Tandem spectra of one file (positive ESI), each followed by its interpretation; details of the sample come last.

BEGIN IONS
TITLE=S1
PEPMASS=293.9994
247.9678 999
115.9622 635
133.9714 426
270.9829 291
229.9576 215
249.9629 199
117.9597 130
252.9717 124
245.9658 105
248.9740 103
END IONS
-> Likely inorganic or metal-containing ion. Estimated probability 0.80. Elutes at 12.2 min.

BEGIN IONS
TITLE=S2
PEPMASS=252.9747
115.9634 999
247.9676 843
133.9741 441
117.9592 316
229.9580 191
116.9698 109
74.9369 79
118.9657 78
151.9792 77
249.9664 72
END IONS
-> Likely inorganic or metal-containing ion. Estimated probability 0.80. Elutes at 12.2 min.

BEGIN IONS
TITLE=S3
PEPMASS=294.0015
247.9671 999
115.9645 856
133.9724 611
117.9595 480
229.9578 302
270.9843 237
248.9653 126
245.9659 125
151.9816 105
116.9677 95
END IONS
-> Likely inorganic or metal-containing ion. Estimated probability 0.80. Elutes at 12.2 min.

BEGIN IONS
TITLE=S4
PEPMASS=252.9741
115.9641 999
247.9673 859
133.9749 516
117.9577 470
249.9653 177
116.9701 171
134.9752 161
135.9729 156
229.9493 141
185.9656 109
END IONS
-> Likely inorganic or metal-containing ion. Estimated probability 0.80. Elutes at 12.3 min.

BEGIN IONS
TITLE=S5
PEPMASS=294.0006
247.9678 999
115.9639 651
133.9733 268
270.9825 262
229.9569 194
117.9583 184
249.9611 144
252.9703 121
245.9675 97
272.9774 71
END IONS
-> Likely inorganic or metal-containing ion. Estimated probability 0.80. Elutes at 12.3 min.

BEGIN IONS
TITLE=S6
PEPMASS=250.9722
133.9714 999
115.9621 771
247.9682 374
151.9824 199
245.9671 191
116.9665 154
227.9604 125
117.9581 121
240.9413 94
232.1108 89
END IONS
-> Likely inorganic or metal-containing ion. A better scan would help confirm this. Estimated probability 0.78. Elutes at 12.3 min.

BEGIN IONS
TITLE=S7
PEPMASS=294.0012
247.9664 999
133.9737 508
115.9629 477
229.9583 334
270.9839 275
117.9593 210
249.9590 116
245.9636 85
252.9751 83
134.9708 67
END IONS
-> Likely inorganic or metal-containing ion. Estimated probability 0.80. Elutes at 12.3 min.

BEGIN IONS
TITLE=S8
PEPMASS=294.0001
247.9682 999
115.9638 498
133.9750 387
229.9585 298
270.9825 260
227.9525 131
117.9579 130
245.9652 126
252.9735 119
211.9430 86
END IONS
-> Likely inorganic or metal-containing ion. Estimated probability 0.80. Elutes at 12.3 min.

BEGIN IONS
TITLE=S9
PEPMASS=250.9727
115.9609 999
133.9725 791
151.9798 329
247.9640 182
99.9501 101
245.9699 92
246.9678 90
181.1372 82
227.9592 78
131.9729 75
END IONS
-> Likely inorganic or metal-containing ion. Estimated probability 0.80. Elutes at 12.3 min.

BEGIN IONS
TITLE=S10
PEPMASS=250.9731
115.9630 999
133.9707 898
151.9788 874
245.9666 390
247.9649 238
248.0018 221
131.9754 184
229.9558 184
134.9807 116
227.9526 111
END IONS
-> Likely inorganic or metal-containing ion. Estimated probability 0.80. Elutes at 12.3 min.

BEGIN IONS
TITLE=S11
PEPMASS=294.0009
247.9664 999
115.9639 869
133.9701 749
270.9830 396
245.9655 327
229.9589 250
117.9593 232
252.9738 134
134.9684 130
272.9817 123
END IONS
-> Likely inorganic or metal-containing ion. Estimated probability 0.80. Elutes at 12.3 min.

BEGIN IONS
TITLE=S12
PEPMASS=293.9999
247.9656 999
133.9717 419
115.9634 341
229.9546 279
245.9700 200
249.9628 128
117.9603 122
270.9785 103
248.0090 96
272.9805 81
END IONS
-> Likely inorganic or metal-containing ion. Estimated probability 0.80. Elutes at 12.3 min.

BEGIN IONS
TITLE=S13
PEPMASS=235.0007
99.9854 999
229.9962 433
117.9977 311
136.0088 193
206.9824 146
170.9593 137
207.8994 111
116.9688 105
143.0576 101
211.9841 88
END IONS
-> Likely inorganic or metal-containing ion. Estimated probability 0.80. Elutes at 12.3 min.

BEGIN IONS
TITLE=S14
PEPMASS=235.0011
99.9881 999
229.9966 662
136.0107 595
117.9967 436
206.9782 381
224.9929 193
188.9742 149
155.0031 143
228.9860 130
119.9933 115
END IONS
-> Likely inorganic or metal-containing ion. A better scan would help confirm this. Estimated probability 0.78. Elutes at 12.4 min.

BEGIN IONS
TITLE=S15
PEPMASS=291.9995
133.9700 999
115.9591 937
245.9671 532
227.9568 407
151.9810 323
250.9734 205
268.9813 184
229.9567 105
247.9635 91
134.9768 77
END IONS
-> Likely inorganic or metal-containing ion. Estimated probability 0.80. Elutes at 12.5 min.

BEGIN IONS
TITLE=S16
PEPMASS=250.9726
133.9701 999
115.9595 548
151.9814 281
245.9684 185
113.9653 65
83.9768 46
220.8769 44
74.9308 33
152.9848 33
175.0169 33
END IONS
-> Likely inorganic or metal-containing ion. Estimated probability 0.80. Elutes at 12.5 min.

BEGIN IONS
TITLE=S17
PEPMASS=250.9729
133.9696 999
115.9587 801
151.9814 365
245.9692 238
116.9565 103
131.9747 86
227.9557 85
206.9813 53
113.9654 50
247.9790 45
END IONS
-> Likely inorganic or metal-containing ion. Estimated probability 0.80. Elutes at 12.5 min.

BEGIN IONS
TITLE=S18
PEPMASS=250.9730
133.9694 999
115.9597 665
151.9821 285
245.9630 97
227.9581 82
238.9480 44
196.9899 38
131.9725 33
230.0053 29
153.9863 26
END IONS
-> Likely inorganic or metal-containing ion. Estimated probability 0.80. Elutes at 12.5 min.

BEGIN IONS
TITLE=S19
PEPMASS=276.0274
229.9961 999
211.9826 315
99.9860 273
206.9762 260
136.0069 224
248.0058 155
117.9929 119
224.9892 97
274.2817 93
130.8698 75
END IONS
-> Formula candidates: C9H11NO7P+ (44% of fragment height). The first would be C9H10NO7P as [M+H]+. Elutes at 12.5 min.

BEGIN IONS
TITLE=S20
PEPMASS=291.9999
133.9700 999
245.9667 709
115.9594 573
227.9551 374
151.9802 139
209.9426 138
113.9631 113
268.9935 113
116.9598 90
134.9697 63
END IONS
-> Likely inorganic or metal-containing ion. Estimated probability 0.80. Elutes at 12.5 min.

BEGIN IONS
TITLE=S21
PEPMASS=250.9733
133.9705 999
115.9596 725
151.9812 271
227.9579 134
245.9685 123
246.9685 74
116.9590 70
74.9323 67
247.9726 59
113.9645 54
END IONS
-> Likely inorganic or metal-containing ion. Estimated probability 0.80. Elutes at 12.5 min.

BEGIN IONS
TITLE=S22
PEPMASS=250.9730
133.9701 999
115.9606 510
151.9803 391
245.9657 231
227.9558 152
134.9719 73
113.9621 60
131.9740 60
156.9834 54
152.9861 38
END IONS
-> Likely inorganic or metal-containing ion. Estimated probability 0.80. Elutes at 12.5 min.

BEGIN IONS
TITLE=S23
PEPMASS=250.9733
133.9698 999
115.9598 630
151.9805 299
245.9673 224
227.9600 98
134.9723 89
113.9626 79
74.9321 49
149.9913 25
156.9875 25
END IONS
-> Likely inorganic or metal-containing ion. Estimated probability 0.80. Elutes at 12.5 min.

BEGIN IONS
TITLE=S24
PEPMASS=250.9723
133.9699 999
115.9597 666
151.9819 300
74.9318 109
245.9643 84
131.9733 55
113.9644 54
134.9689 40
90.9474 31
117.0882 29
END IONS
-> Likely inorganic or metal-containing ion. Estimated probability 0.80. Elutes at 12.5 min.

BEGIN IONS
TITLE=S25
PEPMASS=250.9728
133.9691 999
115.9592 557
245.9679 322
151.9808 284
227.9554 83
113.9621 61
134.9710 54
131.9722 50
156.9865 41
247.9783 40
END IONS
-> Likely inorganic or metal-containing ion. Estimated probability 0.80. Elutes at 12.5 min.

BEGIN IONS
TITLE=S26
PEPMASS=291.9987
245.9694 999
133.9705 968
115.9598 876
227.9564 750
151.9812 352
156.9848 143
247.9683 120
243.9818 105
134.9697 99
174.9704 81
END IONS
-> Likely inorganic or metal-containing ion. Estimated probability 0.80. Elutes at 12.6 min.

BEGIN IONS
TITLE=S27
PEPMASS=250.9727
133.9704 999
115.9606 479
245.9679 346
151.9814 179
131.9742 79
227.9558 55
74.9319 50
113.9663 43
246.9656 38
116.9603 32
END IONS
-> Likely inorganic or metal-containing ion. Estimated probability 0.80. Elutes at 12.6 min.

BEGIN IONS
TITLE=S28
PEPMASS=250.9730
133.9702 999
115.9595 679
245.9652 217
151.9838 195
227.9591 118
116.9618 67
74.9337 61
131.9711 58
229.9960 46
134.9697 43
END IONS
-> Likely inorganic or metal-containing ion. Estimated probability 0.80. Elutes at 12.6 min.

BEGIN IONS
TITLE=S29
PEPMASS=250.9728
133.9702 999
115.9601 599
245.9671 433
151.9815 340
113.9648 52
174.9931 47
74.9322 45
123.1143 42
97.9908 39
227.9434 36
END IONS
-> Likely inorganic or metal-containing ion. Estimated probability 0.80. Elutes at 12.6 min.

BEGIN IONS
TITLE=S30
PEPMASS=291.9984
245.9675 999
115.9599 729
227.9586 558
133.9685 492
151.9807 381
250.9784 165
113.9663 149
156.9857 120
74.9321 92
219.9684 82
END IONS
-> Likely inorganic or metal-containing ion. Estimated probability 0.80. Elutes at 12.6 min.

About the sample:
Mass spectrometer: maXis
Study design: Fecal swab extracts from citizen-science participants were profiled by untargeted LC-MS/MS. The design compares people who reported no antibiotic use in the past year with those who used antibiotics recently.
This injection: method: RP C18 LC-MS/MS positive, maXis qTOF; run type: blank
Project: AMG 500 antibiotics 09222016
Tags: Fecal, American Gut, antibiotic
Repository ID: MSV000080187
